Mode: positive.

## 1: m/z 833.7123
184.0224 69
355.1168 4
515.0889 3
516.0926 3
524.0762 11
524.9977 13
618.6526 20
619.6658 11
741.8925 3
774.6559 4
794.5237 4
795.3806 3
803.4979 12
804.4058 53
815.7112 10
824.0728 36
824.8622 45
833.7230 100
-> Ion formula probably C47H98N2O7P+. This scan alone may not settle the call. Retention 1425 s.

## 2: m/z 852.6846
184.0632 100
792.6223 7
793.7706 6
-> Ion formula probably C50H95NO7P+. This scan alone may not settle the call. Retention 1446 s.

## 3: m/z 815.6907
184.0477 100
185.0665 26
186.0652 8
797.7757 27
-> Ion formula probably C47H94N2O6P+. The selected precursor is its M+2 isotope peak. Retention 1404 s.

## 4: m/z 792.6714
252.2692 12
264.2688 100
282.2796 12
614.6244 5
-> Likely the lipid HexCer 42:2;O2 (C48H91NO8, [M+H-H2O]+). Retention 1409 s.
Fragment ions: 614.6244 C42H80NO+ | 282.2796 C18H36NO+ | 264.2688 C18H34N+ | 252.2692 C17H34N+

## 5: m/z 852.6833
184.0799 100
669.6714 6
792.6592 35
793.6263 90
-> Ion formula probably C50H95NO7P+. This scan alone may not settle the call. Retention 1399 s.

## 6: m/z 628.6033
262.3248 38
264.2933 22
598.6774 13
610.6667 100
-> Reads as inorganic or metal-containing ion. This scan alone may not settle the call. Retention 1421 s.

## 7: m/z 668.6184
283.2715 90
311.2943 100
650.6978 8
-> Ion formula probably C41H82NO5+. Retention 1432 s.
Fragment ions: 311.2943 C20H39O2+

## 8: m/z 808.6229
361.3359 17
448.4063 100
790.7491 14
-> Composition C47H87NO7P+; not identified further. This scan alone may not settle the call. Retention 1447 s.

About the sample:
Organism: Homo sapiens
Acquired on: LTQ Velos ETD
Run details: clinical group: undiagnosed disease network participant (proband or relative); material: blood plasma; method: LC-MS/MS lipidomics positive mode
Dataset: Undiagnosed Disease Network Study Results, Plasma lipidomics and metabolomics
